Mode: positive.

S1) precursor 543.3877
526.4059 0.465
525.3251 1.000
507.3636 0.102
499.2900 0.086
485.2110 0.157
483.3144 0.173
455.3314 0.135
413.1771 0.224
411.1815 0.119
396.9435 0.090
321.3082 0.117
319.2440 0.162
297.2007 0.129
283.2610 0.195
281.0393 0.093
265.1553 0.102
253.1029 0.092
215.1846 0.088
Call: Best ion formula, uncertain: C28H56NaO8+. Another ion of the same compound would help confirm this. RT = 9.5 min

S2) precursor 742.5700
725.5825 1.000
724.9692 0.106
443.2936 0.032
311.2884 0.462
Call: Best ion formula, uncertain: C38H80NO12+. This scan alone may not settle the call. Some main peaks are unassigned, so the spectrum may be mixed. RT = 10.6 min

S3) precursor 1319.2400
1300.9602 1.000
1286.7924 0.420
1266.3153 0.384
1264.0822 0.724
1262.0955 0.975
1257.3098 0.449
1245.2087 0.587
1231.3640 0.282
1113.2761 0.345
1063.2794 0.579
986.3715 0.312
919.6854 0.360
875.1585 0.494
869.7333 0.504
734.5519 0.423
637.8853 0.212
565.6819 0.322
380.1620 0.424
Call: Best ion formula, uncertain: C90H160NO4+. Another ion of the same compound would help confirm this. RT = 29.2 min

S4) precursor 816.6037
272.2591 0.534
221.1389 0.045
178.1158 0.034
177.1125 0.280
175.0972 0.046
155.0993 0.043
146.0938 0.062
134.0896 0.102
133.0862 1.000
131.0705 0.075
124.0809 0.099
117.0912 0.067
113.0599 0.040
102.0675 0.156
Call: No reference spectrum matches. Formula: undetermined. Fragments with one fitting formula: 133.0862 C6H13O3+, 131.0705 C6H11O3+, 117.0912 C6H13O2+. Often a marker: 133.0862 (polyethylene glycol unit); isomers are possible. RT = 5.6 min

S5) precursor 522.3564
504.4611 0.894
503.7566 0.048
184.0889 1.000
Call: Best ion formula, uncertain: C26H53NO7P+. This scan alone may not settle the call. Confidence 0.71. RT = 7.5 min

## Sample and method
Acquired on: LTQ Velos ETD
This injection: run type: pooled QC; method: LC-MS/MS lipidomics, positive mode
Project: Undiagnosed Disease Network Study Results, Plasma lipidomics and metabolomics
